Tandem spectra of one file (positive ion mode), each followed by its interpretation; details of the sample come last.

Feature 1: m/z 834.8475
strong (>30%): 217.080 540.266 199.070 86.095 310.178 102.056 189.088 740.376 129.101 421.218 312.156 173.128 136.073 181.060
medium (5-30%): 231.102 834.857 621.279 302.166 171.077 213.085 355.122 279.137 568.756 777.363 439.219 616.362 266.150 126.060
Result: Low-mass fragments fit 102.056 C4H8NO2+, 86.095 C5H12N+. tR 193 s.

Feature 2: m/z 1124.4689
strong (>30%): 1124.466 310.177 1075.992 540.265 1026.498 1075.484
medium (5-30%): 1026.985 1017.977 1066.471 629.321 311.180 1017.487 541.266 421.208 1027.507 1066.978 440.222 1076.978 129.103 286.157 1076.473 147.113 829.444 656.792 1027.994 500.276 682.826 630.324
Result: Precursor loses CH4S to 1076.473, H3PO4 to 1026.498. tR 196 s.

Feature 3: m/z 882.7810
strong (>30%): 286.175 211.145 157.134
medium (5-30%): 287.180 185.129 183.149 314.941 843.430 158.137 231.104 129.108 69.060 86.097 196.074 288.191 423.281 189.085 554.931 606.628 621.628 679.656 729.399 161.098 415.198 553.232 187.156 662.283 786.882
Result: Low-mass fragments fit 86.097 C5H12N+. tR 222 s.

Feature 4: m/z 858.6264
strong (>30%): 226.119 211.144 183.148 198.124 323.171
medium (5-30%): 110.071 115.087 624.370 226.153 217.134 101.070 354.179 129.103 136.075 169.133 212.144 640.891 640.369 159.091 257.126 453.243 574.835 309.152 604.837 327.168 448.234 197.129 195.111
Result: Low-mass fragments fit 115.087 C5H11N2O+, 101.070 C4H9N2O+. tR 298 s.

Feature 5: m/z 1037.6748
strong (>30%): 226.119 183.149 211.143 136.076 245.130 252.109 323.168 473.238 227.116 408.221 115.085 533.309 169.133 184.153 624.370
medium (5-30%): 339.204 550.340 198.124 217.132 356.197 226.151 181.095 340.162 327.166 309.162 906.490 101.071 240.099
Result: Low-mass fragments fit 115.085 C5H11N2O+, 101.071 C4H9N2O+. tR 299 s.

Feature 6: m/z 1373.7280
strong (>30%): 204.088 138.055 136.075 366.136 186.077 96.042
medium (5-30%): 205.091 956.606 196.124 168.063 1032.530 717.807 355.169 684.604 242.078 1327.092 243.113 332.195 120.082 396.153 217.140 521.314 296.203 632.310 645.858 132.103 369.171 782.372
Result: Tentative composition C64H113N2O27S+. tR 325 s.
Fragment ions: 396.153 = C15H26NO11+; 243.113 = C14H15N2O2+; 204.088 = C8H14NO5+; 186.077 = C8H12NO4+; 138.055 = C7H8NO2+; 136.075 = C8H10NO+; 132.103 = C6H14NO2+; 120.082 = C8H10N+
Structure candidates for C64H112N2O27S [M+H]+, most likely first: SM1a t18:0/20:4, CCCCCC=CCC=CCC=CCC=CCCCC(=O)NC(COC1OC(CO)C(OC2OC(CO)C(OC3OC(CO)C(O)C(OC4OC(CO)C(O)C(O)C4O)C3NC(C)=O)C(OS(=O)(=O)O)C2O)C(O)C1O)C(O)C(O)CCCCCCCCCCCCCC: 10%; SM1b t18:0/20:4, CCCCCC=CCC=CCC=CCC=CCCCC(=O)NC(COC1OC(CO)C(OC2OC(CO)C(OC3OC(CO)C(O)C(OC4OC(CO)C(O)C(OS(=O)(=O)O)C4O)C3NC(C)=O)C(O)C2O)C(O)C1O)C(O)C(O)CCCCCCCCCCCCCC: 9%; not listed: 81%

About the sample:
Organism: Homo sapiens
Acquired on: maXis
Method: RPLC positive mode, maXis impact HD
Material: breast milk
Study: human breast milk metabolomics (positive mode)
